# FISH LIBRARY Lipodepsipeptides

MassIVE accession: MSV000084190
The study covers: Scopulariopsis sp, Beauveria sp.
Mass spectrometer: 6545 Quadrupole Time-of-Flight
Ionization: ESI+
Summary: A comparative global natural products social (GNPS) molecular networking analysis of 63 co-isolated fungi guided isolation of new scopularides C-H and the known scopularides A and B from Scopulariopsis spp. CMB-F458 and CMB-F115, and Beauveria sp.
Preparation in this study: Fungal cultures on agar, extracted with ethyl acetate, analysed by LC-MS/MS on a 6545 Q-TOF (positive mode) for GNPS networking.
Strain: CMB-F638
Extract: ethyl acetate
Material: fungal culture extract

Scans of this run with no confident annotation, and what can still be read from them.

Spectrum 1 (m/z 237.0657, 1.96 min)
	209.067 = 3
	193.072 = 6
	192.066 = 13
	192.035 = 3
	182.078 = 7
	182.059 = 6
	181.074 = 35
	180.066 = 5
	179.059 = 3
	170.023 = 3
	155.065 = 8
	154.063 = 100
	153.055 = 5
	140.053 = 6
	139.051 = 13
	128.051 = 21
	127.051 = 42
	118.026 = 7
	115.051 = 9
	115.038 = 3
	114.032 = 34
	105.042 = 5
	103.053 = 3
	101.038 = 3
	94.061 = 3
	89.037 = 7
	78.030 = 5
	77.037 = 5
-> C14H9N2O2+; most likely C14H8N2O2 as [M+H]+. No structure assigned. Estimated probability 0.83.
Assigned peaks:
- 77.037: C6H5+
- 89.037: C7H5+
- 154.063: C11H8N+
- 181.074: C12H9N2+
- 182.059: C12H8NO+
Possible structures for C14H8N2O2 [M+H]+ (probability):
- indazolo[2,3-a][3,1]benzoxazin-5-one, O=c1oc2c3ccccc3nn2c2ccccc12 (19%)
- Quinolactacide, O=C1c2c([nH]c3ccccc3c2=O)-c2cccn21 (15%)
- other (66%)

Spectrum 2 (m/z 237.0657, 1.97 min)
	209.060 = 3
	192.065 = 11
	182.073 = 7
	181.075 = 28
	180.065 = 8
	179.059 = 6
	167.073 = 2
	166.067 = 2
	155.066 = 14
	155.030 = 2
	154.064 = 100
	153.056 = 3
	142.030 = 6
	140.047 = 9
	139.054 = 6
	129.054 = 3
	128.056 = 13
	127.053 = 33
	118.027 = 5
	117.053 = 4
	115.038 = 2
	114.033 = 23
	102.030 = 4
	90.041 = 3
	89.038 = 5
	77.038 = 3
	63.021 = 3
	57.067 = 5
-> C14H9N2O2+; most likely C14H8N2O2 as [M+H]+. No structure assigned. This scan alone may not settle the call. Estimated probability 0.79.
Assigned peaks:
- 89.038: C7H5+
- 118.027: C7H4NO+
- 127.053: C10H7+
- 139.054: C11H7+
- 154.064: C11H8N+
- 179.059: C12H7N2+
- 181.075: C12H9N2+
Possible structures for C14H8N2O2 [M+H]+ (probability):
- indazolo[2,3-a][3,1]benzoxazin-5-one, O=c1oc2c3ccccc3nn2c2ccccc12 (17%)
- Quinolactacide, O=C1c2c([nH]c3ccccc3c2=O)-c2cccn21 (14%)
- other (69%)

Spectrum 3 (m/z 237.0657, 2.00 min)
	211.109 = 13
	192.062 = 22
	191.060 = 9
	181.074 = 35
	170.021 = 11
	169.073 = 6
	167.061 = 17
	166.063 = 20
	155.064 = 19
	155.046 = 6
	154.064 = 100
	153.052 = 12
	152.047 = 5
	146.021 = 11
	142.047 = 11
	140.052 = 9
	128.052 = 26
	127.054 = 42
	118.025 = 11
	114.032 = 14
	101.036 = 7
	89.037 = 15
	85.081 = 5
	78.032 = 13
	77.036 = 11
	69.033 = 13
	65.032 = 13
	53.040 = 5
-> C14H9N2O2+; most likely C14H8N2O2 as [M+H]+. No structure assigned. Estimated probability 0.81.
Assigned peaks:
- 78.032: C5H4N+
- 89.037: C7H5+
- 127.054: C10H7+
- 152.047: C11H6N+
- 154.064: C11H8N+
- 166.063: C12H8N+
- 167.061: C11H7N2+
- 181.074: C12H9N2+
- 191.060: C13H7N2+
Possible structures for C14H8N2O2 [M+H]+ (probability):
- indazolo[2,3-a][3,1]benzoxazin-5-one, O=c1oc2c3ccccc3nn2c2ccccc12 (19%)
- Quinolactacide, O=C1c2c([nH]c3ccccc3c2=O)-c2cccn21 (15%)
- other (66%)

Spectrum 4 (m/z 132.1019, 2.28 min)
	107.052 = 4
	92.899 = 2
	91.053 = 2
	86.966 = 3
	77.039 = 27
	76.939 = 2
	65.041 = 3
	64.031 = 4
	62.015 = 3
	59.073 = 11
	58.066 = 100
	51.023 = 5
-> C6H14NO2+; most likely C6H13NO2 as [M+H]+. No structure assigned. Estimated probability 0.73.
Assigned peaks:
- 51.023: C4H3+
- 58.066: C3H8N+
Possible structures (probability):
- Alanine betaine, CC(C(=O)[O-])[N+](C)(C)C as [M+H]+ (33%)
- (2-methoxy-2-oxoethyl)-trimethylazanium, COC(=O)C[N+](C)(C)C as [M]+ (7%)
- Beta-alanine betaine, C[N+](C)(C)CCC(=O)[O-] as [M+H]+ (4%)
- (3-hydroxy-2-oxopropyl)-trimethylazanium, C[N+](C)(C)CC(=O)CO as [M]+ (4%)
- other (52%)

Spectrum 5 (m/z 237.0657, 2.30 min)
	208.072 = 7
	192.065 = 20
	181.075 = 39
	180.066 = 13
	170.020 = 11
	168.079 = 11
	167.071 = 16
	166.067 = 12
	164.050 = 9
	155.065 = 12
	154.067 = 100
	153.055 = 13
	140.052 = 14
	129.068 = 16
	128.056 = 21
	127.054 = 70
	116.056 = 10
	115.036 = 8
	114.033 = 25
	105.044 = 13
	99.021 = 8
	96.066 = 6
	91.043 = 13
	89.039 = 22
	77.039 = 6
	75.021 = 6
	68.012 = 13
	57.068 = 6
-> C14H9N2O2+; most likely C14H8N2O2 as [M+H]+. No structure assigned.

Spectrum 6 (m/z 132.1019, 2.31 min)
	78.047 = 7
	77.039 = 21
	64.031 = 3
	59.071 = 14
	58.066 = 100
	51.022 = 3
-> C6H14NO2+; most likely C6H13NO2 as [M+H]+. No structure assigned. Estimated probability 0.73.
Assigned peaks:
- 58.066: C3H8N+
Possible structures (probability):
- Alanine betaine, CC(C(=O)[O-])[N+](C)(C)C as [M+H]+ (33%)
- (2-methoxy-2-oxoethyl)-trimethylazanium, COC(=O)C[N+](C)(C)C as [M]+ (7%)
- Beta-alanine betaine, C[N+](C)(C)CCC(=O)[O-] as [M+H]+ (4%)
- (3-hydroxy-2-oxopropyl)-trimethylazanium, C[N+](C)(C)CC(=O)CO as [M]+ (4%)
- other (52%)

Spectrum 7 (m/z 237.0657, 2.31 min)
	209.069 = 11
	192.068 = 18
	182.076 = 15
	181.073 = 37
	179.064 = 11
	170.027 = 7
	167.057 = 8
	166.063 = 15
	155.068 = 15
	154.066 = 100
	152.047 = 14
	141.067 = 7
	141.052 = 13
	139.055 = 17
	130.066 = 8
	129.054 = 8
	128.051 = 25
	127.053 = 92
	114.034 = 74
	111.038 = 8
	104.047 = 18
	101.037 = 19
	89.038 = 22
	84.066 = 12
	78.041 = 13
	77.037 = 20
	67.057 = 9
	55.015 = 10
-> C14H9N2O2+; most likely C14H8N2O2 as [M+H]+. No structure assigned. Estimated probability 0.81.
Assigned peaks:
- 77.037: C6H5+
- 89.038: C7H5+
- 101.037: C8H5+
- 127.053: C10H7+
- 139.055: C11H7+
- 152.047: C11H6N+
- 154.066: C11H8N+
- 166.063: C12H8N+
- 181.073: C12H9N2+
- 209.069: C13H9N2O+
Possible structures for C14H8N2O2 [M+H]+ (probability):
- indazolo[2,3-a][3,1]benzoxazin-5-one, O=c1oc2c3ccccc3nn2c2ccccc12 (19%)
- Quinolactacide, O=C1c2c([nH]c3ccccc3c2=O)-c2cccn21 (15%)
- other (66%)

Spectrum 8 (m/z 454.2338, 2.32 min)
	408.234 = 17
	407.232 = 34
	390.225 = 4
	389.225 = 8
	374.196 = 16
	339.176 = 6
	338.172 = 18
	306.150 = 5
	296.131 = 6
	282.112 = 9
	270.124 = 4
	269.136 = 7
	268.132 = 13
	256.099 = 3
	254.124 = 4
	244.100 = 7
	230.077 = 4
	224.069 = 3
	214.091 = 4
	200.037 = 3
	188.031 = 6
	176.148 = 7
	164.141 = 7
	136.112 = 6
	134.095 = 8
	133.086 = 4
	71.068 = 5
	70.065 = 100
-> C25H32N3O5+; most likely C25H31N3O5 as [M+H]+. No structure assigned. Estimated probability 0.81.
Assigned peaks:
- 70.065: C4H8N+
- 134.095: C9H12N+
- 136.112: C9H14N+
- 164.141: C11H18N+
- 188.031: C5H6N3O5+
- 230.077: C8H12N3O5+
- 268.132: C17H18NO2+
- 269.136: C14H21O5+
- 270.124: C15H16N3O2+
- 282.112: C17H16NO3+
- 306.150: C20H20NO2+
- 374.196: C21H28NO5+
Possible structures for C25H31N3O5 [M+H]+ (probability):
- Citrinalin B, CC1(C)CC(=O)c2c(ccc3c2NC(=O)C32CC3([N+](=O)[O-])CN4CCCC4CC3C2(C)C)O1 (49%)
- Cycloexpansamine B, CC1(C)CC(=O)c2c(O)ccc3c2N1C(=O)C31CC2([N+](=O)[O-])CN3CCCC3CC2C1(C)C (23%)
- other (28%)

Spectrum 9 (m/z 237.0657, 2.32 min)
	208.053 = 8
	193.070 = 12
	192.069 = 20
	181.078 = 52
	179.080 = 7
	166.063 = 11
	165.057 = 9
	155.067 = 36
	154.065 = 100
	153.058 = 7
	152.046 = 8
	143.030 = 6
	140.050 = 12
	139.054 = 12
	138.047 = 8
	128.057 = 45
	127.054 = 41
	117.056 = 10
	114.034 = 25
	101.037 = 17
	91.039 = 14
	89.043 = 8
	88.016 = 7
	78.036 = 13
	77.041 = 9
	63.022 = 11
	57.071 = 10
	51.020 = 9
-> C14H9N2O2+; most likely C14H8N2O2 as [M+H]+. No structure assigned. This scan alone may not settle the call. Estimated probability 0.79.
Assigned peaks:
- 63.022: C5H3+
- 101.037: C8H5+
- 127.054: C10H7+
- 139.054: C11H7+
- 140.050: C10H6N+
- 154.065: C11H8N+
- 166.063: C12H8N+
Possible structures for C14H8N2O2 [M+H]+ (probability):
- indazolo[2,3-a][3,1]benzoxazin-5-one, O=c1oc2c3ccccc3nn2c2ccccc12 (17%)
- Quinolactacide, O=C1c2c([nH]c3ccccc3c2=O)-c2cccn21 (14%)
- other (69%)

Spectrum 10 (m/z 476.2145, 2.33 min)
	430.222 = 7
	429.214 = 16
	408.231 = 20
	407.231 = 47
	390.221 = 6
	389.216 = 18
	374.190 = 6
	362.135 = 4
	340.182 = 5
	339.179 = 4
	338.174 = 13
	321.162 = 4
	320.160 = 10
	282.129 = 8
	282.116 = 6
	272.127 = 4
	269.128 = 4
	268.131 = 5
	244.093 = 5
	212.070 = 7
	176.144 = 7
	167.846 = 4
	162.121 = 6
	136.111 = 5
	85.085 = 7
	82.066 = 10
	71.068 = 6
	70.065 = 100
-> Ion formula probably C25H31N3NaO5+. This scan alone may not settle the call. Estimated probability 0.69.
Assigned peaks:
- 70.065: C4H8N+
- 82.066: C5H8N+
- 136.111: C9H14N+
- 162.121: C6H16N3O2+
- 176.144: C12H18N+
- 389.216: C23H30N2NaO2+
- 407.231: C25H31N2O3+
Possible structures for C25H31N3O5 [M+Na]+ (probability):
- Citrinalin B, CC1(C)CC(=O)c2c(ccc3c2NC(=O)C32CC3([N+](=O)[O-])CN4CCCC4CC3C2(C)C)O1 (30%)
- Cycloexpansamine B, CC1(C)CC(=O)c2c(O)ccc3c2N1C(=O)C31CC2([N+](=O)[O-])CN3CCCC3CC2C1(C)C (7%)
- other (63%)

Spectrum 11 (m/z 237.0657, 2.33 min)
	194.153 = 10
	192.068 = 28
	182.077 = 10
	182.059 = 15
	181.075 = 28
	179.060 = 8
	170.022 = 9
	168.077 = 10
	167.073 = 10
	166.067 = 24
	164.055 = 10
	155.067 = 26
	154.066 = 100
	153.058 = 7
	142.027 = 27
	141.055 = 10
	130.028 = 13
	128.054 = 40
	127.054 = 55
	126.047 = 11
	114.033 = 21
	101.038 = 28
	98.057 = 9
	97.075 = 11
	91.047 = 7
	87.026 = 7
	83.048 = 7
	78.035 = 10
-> C14H9N2O2+; most likely C14H8N2O2 as [M+H]+. No structure assigned. This scan alone may not settle the call. Estimated probability 0.79.
Assigned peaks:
- 78.035: C5H4N+
- 101.038: C8H5+
- 127.054: C10H7+
- 154.066: C11H8N+
- 179.060: C12H7N2+
- 181.075: C12H9N2+
- 182.059: C12H8NO+
Possible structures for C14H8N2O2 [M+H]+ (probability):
- indazolo[2,3-a][3,1]benzoxazin-5-one, O=c1oc2c3ccccc3nn2c2ccccc12 (17%)
- Quinolactacide, O=C1c2c([nH]c3ccccc3c2=O)-c2cccn21 (14%)
- other (69%)

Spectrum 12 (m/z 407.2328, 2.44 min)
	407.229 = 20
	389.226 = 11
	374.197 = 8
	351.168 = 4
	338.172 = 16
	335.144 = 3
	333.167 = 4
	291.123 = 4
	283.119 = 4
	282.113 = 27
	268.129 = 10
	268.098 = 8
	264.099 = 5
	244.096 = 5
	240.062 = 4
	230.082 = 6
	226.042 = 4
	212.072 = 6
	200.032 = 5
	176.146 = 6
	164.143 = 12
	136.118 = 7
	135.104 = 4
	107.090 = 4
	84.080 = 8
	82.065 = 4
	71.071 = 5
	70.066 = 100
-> Tentative formulas, best first: C25H31N2O3+ 0.13. Losses from the precursor: H2O to 389.226. Low-mass fragments fit 84.080 C5H10N+, 70.066 C4H8N+. Possible markers: 70.066 (proline immonium).

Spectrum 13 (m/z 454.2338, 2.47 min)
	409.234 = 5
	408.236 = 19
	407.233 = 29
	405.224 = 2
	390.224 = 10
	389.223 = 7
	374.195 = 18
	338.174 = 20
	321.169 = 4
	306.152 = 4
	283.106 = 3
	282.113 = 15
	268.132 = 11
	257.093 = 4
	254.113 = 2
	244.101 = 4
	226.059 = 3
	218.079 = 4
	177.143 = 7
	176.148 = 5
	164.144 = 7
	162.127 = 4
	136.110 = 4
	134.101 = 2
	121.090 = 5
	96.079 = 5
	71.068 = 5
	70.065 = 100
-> C25H32N3O5+; most likely C25H31N3O5 as [M+H]+. No structure assigned. Estimated probability 0.83.
Assigned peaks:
- 70.065: C4H8N+
- 96.079: C6H10N+
- 162.127: C11H16N+
- 164.144: C11H18N+
- 268.132: C17H18NO2+
- 282.113: C17H16NO3+
- 338.174: C21H24NO3+
- 374.195: C21H28NO5+
Possible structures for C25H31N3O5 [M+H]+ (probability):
- Citrinalin B, CC1(C)CC(=O)c2c(ccc3c2NC(=O)C32CC3([N+](=O)[O-])CN4CCCC4CC3C2(C)C)O1 (49%)
- Cycloexpansamine B, CC1(C)CC(=O)c2c(O)ccc3c2N1C(=O)C31CC2([N+](=O)[O-])CN3CCCC3CC2C1(C)C (23%)
- other (28%)

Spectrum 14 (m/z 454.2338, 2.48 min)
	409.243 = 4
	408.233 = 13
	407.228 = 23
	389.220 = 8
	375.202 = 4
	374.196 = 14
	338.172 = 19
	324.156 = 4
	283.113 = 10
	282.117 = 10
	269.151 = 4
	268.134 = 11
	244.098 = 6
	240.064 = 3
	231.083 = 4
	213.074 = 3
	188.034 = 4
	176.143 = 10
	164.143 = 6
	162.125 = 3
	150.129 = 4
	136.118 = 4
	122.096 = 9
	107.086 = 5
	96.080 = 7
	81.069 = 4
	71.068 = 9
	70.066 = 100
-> C25H32N3O5+; most likely C25H31N3O5 as [M+H]+. No structure assigned. Estimated probability 0.81.
Assigned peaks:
- 70.066: C4H8N+
- 96.080: C6H10N+
- 107.086: C8H11+
- 122.096: C8H12N+
- 164.143: C11H18N+
- 176.143: C12H18N+
- 268.134: C17H18NO2+
- 374.196: C21H28NO5+
Possible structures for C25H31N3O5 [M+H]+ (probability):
- Citrinalin B, CC1(C)CC(=O)c2c(ccc3c2NC(=O)C32CC3([N+](=O)[O-])CN4CCCC4CC3C2(C)C)O1 (49%)
- Cycloexpansamine B, CC1(C)CC(=O)c2c(O)ccc3c2N1C(=O)C31CC2([N+](=O)[O-])CN3CCCC3CC2C1(C)C (23%)
- other (28%)

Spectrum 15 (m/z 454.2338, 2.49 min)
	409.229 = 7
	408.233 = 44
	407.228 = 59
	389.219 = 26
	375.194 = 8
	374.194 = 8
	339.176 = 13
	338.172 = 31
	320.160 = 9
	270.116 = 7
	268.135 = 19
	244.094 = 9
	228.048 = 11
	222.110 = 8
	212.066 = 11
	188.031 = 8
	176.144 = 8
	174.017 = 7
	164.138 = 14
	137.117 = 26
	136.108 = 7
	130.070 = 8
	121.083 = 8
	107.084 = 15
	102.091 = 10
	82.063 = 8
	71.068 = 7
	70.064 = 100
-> C25H32N3O5+; most likely C25H31N3O5 as [M+H]+. No structure assigned. Estimated probability 0.81.
Assigned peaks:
- 70.064: C4H8N+
- 102.091: C5H12NO+
- 107.084: C8H11+
- 136.108: C4H14N3O2+
- 164.138: C6H18N3O2+
- 176.144: C12H18N+
- 188.031: C5H6N3O5+
- 212.066: C8H10N3O4+
- 222.110: C12H16NO3+
- 268.135: C17H18NO2+
- 320.160: C16H22N3O4+
- 374.194: C21H28NO5+
Possible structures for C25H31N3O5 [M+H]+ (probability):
- Citrinalin B, CC1(C)CC(=O)c2c(ccc3c2NC(=O)C32CC3([N+](=O)[O-])CN4CCCC4CC3C2(C)C)O1 (49%)
- Cycloexpansamine B, CC1(C)CC(=O)c2c(O)ccc3c2N1C(=O)C31CC2([N+](=O)[O-])CN3CCCC3CC2C1(C)C (23%)
- other (28%)

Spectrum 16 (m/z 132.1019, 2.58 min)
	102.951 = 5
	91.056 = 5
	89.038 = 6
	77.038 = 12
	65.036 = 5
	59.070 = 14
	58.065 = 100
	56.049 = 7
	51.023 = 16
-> C6H14NO2+; most likely C6H13NO2 as [M+H]+. No structure assigned. Estimated probability 0.73.
Assigned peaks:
- 51.023: C4H3+
- 56.049: C3H6N+
- 58.065: C3H8N+
Possible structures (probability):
- Alanine betaine, CC(C(=O)[O-])[N+](C)(C)C as [M+H]+ (33%)
- (2-methoxy-2-oxoethyl)-trimethylazanium, COC(=O)C[N+](C)(C)C as [M]+ (7%)
- Beta-alanine betaine, C[N+](C)(C)CCC(=O)[O-] as [M+H]+ (4%)
- (3-hydroxy-2-oxopropyl)-trimethylazanium, C[N+](C)(C)CC(=O)CO as [M]+ (4%)
- other (52%)

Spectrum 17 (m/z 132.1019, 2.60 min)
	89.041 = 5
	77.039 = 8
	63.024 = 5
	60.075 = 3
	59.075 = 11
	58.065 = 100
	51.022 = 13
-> Composition C6H14NO2+; not identified further. This scan alone may not settle the call. Estimated probability 0.98.
Assigned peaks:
- 51.022: C4H3+
- 58.065: C3H8N+
- 63.024: C5H3+
Possible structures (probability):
- Alanine betaine, CC(C(=O)[O-])[N+](C)(C)C as [M+H]+ (30%)
- (2-methoxy-2-oxoethyl)-trimethylazanium, COC(=O)C[N+](C)(C)C as [M]+ (6%)
- Beta-alanine betaine, C[N+](C)(C)CCC(=O)[O-] as [M+H]+ (4%)
- (3-hydroxy-2-oxopropyl)-trimethylazanium, C[N+](C)(C)CC(=O)CO as [M]+ (3%)
- other (57%)

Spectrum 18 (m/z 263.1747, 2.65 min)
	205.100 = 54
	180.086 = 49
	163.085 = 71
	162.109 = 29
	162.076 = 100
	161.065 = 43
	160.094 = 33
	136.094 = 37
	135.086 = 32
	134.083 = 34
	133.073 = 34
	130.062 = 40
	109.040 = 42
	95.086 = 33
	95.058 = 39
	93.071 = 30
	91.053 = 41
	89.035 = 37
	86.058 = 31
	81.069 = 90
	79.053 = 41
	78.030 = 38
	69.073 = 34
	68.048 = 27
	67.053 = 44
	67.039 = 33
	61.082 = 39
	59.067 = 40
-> Ion formula probably C15H23N2O2+. This scan alone may not settle the call. Much of the strong signal is not assigned to this ion.

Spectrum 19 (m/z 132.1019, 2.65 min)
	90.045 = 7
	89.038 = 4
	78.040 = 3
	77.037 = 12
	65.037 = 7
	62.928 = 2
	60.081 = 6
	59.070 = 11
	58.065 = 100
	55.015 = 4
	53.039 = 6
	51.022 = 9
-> C6H14NO2+; most likely C6H13NO2 as [M+H]+. No structure assigned. Estimated probability 0.72.
Assigned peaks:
- 51.022: C4H3+
- 53.039: C4H5+
- 58.065: C3H8N+
- 60.081: C3H10N+
- 65.037: C5H5+
Possible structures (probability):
- Alanine betaine, CC(C(=O)[O-])[N+](C)(C)C as [M+H]+ (32%)
- (2-methoxy-2-oxoethyl)-trimethylazanium, COC(=O)C[N+](C)(C)C as [M]+ (7%)
- Beta-alanine betaine, C[N+](C)(C)CCC(=O)[O-] as [M+H]+ (4%)
- (3-hydroxy-2-oxopropyl)-trimethylazanium, C[N+](C)(C)CC(=O)CO as [M]+ (4%)
- other (53%)
